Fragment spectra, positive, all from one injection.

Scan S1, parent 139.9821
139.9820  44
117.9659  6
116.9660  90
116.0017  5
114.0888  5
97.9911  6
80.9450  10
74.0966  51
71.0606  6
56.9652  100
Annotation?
Reads as inorganic or metal-containing ion. Confidence 0.80. Retention 2.9 min.

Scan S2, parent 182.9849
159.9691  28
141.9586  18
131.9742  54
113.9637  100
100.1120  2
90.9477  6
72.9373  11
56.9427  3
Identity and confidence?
Reads as inorganic or metal-containing ion. Confidence 0.80. Retention 2.9 min.

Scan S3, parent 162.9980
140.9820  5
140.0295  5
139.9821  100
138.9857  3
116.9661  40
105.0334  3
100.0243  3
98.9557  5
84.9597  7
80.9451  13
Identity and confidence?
Reads as inorganic or metal-containing ion. Confidence 0.80. Retention 2.9 min.

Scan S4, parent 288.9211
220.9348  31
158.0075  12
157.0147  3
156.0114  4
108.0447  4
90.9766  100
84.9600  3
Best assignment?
Reads as inorganic or metal-containing ion. Confidence 0.80. Retention 3.0 min.

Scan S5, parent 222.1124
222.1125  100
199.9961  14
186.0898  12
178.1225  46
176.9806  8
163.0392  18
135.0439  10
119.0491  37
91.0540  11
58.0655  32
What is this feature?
Tentative composition C12H16NO3+. Confidence 0.77. Retention 3.0 min.
Annotated peaks: 58.0655 C3H8N+ | 91.0540 C7H7+ | 119.0491 C8H7O+ | 135.0439 C8H7O2+ loss of C4H9NO | 163.0392 C9H7O3+ loss of C3H9N | 178.1225 C11H16NO+ loss of CO2 | 222.1125 C12H16NO3+ (precursor)

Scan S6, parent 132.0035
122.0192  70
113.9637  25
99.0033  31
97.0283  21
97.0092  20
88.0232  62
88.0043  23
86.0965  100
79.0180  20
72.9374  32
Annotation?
Unknown. Retention 2.9 min.

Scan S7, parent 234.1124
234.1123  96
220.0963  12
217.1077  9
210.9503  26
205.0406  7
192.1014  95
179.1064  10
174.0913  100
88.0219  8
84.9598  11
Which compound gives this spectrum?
Ion C13H16NO3+, likely [M+H]+ of C13H15NO3; structure open. Confidence 0.73. Retention 2.9 min.
Annotated peaks: 174.0913 C11H12NO+ loss of C2H4O2 | 179.1064 C11H15O2+ loss of C2HNO | 192.1014 C11H14NO2+ loss of C2H2O | 220.0963 C12H14NO3+ loss of CH2 | 234.1123 C13H16NO3+ (precursor)
Structure candidates for C13H15NO3 [M+H]+, most likely first: 1-[5-hydroxy-1-(2-hydroxyethyl)-2-methylindol-3-yl]ethanone, CC(=O)c1c(C)n(CCO)c2ccc(O)cc12 (0.12) | none of these (0.88)

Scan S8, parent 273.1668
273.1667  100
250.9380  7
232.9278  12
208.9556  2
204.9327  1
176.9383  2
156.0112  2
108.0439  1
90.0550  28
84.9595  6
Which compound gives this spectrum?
Ion formula C12H26NaO5+; adduct and structure open. Another ion of the same compound would help confirm this. Retention 2.9 min.

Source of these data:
Acquired on: Q Exactive
Run type: standard
Material: standard mix
Method: C18 RP UHPLC positive, Q Exactive
Project: Neurogerm Core buffer-stored samples.
